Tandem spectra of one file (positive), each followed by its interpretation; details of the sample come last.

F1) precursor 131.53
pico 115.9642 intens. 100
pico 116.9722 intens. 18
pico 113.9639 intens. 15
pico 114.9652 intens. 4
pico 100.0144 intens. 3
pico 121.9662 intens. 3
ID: Likely inorganic or metal-containing ion. RT 7.5 min.

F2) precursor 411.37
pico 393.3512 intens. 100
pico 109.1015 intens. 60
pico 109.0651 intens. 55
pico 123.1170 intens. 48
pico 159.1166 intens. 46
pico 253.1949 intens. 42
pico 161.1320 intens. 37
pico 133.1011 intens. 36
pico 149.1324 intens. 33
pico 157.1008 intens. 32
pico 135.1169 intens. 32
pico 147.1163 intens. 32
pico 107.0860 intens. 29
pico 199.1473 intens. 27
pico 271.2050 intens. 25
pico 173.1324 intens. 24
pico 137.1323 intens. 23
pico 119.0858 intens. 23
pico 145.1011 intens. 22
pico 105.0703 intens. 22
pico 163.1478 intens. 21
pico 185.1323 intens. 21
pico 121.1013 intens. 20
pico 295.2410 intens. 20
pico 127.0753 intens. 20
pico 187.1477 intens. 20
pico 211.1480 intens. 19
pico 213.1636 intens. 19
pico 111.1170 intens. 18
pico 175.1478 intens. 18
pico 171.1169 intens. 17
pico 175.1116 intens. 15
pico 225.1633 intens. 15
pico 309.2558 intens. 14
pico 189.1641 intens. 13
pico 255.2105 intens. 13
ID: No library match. No formula scored well. Fragments with one fitting formula: 123.1170 C9H15+, 109.1015 C8H13+, 109.0651 C7H9O+. RT 7.5 min.

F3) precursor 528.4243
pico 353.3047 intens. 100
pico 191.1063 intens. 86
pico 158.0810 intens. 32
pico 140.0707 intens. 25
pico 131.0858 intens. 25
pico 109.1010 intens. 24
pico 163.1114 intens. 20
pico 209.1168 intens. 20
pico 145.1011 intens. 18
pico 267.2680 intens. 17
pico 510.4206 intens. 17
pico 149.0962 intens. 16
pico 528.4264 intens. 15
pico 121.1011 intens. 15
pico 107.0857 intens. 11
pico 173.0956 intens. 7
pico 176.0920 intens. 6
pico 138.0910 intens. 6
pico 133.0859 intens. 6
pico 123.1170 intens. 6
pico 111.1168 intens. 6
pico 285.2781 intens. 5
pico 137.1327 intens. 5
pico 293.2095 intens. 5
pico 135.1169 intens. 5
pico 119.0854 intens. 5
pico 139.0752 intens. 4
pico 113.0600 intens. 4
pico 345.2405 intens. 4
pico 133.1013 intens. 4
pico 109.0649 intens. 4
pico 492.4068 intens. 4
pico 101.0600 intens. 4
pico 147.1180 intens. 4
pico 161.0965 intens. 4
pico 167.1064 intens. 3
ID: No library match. No formula scored well. Fragments with one fitting formula: 158.0810 C7H12NO3+, 140.0707 C7H10NO2+, 131.0858 C10H11+. RT 7.5 min.

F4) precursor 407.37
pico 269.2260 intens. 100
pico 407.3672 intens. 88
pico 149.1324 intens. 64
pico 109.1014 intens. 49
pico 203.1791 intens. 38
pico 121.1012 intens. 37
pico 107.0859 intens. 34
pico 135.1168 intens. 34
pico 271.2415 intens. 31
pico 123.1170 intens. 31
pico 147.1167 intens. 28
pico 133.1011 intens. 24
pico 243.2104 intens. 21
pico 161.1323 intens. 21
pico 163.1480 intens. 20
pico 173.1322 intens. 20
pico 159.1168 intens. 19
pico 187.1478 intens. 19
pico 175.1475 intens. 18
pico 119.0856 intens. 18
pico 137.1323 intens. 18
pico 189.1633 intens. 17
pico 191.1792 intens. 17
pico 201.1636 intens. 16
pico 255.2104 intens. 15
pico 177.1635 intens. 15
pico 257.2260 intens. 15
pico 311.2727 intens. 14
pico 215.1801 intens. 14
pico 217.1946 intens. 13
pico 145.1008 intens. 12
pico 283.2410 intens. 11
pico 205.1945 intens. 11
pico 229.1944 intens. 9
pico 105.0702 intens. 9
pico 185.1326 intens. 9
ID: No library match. No formula scored well. Fragments with one fitting formula: 149.1324 C11H17+, 109.1014 C8H13+, 107.0859 C8H11+. RT 7.6 min.

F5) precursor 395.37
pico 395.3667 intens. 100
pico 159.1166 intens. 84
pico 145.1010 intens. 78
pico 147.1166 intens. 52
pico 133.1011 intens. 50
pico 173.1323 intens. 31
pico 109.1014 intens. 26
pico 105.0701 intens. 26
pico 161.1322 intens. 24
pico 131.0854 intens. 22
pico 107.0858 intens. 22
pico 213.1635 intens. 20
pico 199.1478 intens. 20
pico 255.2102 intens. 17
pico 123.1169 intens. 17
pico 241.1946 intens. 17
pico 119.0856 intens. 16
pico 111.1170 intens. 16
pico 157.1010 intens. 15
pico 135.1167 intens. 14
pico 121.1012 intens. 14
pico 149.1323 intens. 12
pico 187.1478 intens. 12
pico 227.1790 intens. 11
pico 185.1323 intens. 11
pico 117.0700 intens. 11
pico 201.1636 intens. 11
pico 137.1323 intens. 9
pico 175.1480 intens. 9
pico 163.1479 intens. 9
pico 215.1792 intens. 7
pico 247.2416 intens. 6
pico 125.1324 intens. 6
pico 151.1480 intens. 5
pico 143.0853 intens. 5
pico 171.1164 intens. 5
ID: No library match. No formula scored well. Fragments with one fitting formula: 159.1166 C12H15+, 147.1166 C11H15+, 145.1010 C11H13+. RT 7.6 min.

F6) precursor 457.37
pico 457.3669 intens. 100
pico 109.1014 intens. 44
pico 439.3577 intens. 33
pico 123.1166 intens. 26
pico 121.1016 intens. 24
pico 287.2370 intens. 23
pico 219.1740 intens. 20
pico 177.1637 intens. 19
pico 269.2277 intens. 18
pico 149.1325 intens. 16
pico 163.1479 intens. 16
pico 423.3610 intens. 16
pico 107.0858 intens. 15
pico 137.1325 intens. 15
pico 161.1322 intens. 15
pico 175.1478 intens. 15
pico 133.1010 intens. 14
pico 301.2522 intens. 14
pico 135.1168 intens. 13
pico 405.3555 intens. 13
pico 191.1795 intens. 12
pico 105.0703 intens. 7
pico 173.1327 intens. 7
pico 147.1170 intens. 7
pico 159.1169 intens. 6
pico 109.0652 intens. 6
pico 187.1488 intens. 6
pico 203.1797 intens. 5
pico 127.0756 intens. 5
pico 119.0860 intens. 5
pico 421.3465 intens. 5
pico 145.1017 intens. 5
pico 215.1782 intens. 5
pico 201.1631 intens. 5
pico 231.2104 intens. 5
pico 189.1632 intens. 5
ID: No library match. No formula scored well. Fragments with one fitting formula: 149.1325 C11H17+, 123.1166 C9H15+, 109.1014 C8H13+. RT 7.6 min.

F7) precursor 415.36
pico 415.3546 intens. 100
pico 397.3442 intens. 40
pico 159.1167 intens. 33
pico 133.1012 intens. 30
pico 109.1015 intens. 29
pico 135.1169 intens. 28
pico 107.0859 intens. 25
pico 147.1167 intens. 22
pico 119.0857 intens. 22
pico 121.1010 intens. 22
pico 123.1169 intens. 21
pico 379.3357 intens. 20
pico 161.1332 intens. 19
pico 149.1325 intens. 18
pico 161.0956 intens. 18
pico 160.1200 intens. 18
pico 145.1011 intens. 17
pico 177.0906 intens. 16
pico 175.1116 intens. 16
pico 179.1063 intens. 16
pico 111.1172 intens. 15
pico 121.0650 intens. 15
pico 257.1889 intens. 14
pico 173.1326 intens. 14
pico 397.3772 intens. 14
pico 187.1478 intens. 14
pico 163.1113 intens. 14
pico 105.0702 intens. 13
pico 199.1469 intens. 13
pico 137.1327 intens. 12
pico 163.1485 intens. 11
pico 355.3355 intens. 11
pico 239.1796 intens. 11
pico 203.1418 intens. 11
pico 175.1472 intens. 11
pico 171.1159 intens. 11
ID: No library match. No formula scored well. Fragments with one fitting formula: 159.1167 C12H15+, 133.1012 C10H13+, 109.1015 C8H13+. RT 7.7 min.

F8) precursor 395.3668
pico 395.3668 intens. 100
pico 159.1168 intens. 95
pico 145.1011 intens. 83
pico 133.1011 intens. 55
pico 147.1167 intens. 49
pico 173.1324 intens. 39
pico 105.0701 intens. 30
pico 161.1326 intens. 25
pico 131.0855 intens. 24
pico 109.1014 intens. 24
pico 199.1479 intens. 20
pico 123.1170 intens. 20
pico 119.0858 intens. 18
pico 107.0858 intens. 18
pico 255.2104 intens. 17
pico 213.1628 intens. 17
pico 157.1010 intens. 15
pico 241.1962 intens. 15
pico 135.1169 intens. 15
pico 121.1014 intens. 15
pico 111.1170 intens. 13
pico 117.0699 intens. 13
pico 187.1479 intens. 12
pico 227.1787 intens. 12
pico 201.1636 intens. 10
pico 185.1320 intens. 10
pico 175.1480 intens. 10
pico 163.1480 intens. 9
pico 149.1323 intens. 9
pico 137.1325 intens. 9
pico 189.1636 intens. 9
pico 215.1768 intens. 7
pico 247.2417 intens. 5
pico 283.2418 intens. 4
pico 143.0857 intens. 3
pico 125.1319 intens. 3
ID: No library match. No formula scored well. Fragments with one fitting formula: 159.1168 C12H15+, 145.1011 C11H13+, 133.1011 C10H13+. RT 7.7 min.

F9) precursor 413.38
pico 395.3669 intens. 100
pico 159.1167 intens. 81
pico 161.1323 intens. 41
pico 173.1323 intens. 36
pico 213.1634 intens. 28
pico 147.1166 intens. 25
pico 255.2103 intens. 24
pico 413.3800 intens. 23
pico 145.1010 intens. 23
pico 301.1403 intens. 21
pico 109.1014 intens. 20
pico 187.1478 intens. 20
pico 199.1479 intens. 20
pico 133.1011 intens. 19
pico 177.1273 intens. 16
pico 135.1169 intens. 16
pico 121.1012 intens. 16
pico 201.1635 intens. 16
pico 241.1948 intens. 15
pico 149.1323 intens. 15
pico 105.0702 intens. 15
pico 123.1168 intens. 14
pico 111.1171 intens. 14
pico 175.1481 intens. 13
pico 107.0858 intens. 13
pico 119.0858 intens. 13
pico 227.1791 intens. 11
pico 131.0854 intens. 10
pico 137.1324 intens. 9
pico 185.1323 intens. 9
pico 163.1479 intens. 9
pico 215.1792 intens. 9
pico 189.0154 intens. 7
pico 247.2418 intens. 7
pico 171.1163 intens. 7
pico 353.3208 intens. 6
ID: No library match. No formula scored well. Fragments with one fitting formula: 173.1323 C13H17+, 161.1323 C12H17+, 159.1167 C12H15+. RT 7.7 min.

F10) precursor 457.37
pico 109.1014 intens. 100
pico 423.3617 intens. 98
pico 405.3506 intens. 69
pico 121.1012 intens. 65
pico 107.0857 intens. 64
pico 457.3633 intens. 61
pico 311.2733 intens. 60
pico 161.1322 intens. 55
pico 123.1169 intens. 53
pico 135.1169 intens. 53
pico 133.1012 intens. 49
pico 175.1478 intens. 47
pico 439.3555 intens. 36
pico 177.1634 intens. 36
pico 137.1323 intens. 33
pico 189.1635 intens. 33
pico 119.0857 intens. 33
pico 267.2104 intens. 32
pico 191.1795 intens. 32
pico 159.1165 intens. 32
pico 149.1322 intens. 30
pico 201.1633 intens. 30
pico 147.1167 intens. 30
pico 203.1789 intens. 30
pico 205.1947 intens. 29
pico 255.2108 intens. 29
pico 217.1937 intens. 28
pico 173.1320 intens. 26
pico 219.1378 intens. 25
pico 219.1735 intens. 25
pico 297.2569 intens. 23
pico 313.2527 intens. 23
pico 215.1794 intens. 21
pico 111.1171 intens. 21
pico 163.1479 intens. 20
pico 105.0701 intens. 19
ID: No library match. No formula scored well. Fragments with one fitting formula: 161.1322 C12H17+, 109.1014 C8H13+, 107.0857 C8H11+. RT 7.7 min.

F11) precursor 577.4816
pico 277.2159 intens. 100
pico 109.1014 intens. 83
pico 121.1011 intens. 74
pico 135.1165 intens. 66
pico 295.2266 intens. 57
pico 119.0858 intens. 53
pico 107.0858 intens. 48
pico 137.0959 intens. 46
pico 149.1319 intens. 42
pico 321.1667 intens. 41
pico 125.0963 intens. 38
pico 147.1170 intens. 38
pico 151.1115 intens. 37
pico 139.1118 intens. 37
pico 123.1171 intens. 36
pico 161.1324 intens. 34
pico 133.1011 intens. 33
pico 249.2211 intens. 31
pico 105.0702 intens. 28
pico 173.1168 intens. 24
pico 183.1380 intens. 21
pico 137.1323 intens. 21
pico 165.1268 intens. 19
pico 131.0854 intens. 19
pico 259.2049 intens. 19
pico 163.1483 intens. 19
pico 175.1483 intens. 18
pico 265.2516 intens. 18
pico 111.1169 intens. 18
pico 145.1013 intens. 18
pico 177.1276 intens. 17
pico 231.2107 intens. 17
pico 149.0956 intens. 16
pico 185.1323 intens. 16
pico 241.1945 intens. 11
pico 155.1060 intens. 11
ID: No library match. No formula scored well. Fragments with one fitting formula: 135.1165 C10H15+, 119.0858 C9H11+, 109.1014 C8H13+. RT 7.7 min.

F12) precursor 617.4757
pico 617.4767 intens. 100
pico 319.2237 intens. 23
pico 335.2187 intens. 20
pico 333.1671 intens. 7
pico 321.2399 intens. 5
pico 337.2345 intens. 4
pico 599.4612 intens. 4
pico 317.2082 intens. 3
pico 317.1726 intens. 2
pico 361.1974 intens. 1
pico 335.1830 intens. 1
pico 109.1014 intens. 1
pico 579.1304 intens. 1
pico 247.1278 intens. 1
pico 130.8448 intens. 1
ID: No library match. No formula scored well. RT 7.7 min.

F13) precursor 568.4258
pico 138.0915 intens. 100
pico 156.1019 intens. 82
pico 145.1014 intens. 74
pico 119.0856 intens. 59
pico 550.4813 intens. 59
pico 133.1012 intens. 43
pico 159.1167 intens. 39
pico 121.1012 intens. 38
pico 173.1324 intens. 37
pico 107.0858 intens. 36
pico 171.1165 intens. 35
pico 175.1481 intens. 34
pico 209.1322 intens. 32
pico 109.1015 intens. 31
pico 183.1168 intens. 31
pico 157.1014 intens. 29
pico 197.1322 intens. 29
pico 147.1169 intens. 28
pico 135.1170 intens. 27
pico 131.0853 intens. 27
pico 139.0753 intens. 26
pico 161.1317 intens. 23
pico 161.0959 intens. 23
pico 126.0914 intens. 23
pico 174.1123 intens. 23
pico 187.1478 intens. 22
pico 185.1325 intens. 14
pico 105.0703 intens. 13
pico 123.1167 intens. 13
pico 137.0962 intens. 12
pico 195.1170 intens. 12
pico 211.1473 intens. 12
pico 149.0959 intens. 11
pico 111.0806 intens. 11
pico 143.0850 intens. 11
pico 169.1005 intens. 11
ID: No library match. No formula scored well. Fragments with one fitting formula: 156.1019 C8H14NO2+, 145.1014 C11H13+, 138.0915 C8H12NO+. RT 7.7 min.

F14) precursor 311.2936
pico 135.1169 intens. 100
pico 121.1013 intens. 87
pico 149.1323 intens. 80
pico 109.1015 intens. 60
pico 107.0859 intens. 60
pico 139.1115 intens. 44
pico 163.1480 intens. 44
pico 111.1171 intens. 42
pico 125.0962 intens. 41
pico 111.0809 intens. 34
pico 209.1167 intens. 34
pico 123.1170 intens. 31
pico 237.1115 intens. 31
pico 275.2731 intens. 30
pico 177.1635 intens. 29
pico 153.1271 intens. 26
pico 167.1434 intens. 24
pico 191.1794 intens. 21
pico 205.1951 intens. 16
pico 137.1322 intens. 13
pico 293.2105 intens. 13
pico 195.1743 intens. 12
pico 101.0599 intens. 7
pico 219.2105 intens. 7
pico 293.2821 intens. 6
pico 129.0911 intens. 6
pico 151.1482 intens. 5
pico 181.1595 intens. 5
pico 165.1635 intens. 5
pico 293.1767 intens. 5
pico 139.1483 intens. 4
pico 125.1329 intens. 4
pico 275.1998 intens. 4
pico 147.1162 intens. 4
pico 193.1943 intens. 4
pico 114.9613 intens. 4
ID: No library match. No formula scored well. Fragments with one fitting formula: 139.1115 C9H15O+, 109.1015 C8H13+, 107.0859 C8H11+. RT 7.7 min.

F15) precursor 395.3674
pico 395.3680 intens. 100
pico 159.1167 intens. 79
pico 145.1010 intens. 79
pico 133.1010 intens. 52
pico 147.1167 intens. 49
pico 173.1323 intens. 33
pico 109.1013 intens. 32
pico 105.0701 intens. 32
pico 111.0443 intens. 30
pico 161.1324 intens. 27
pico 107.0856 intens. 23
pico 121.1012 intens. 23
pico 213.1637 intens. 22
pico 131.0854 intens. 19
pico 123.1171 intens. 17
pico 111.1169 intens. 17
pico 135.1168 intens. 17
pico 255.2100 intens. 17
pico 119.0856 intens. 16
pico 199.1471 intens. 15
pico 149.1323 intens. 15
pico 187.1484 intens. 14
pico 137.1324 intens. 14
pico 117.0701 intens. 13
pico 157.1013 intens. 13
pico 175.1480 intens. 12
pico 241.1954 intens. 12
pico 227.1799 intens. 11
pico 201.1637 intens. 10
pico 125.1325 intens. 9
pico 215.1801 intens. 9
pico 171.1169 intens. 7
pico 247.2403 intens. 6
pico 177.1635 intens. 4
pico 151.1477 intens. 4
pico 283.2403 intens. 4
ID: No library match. No formula scored well. Fragments with one fitting formula: 159.1167 C12H15+, 145.1010 C11H13+, 133.1010 C10H13+. RT 7.8 min.

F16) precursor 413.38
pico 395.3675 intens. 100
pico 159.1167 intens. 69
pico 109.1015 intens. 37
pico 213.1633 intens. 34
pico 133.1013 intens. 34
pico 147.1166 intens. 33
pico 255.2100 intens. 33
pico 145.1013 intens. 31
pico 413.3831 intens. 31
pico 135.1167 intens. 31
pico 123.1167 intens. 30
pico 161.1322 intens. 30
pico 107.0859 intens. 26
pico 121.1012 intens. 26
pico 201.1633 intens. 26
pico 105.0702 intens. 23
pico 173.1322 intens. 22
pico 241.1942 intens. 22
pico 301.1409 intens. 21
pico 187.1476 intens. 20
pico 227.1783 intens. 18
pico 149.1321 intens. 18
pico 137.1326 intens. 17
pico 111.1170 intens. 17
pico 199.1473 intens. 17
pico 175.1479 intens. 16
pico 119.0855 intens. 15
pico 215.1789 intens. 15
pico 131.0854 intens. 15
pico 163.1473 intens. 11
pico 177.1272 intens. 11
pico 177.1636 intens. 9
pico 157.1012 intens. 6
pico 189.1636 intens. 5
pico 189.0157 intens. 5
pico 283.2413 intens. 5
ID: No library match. No formula scored well. Fragments with one fitting formula: 159.1167 C12H15+, 133.1013 C10H13+, 109.1015 C8H13+. RT 7.8 min.

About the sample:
Listed for the study as a whole: Homo sapiens, Felis catus
Instrument: qExactive
Method: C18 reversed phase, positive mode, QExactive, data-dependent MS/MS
Extract: 70% methanol swab extract
Project: Fermentation Festival Samples GNPS
Repository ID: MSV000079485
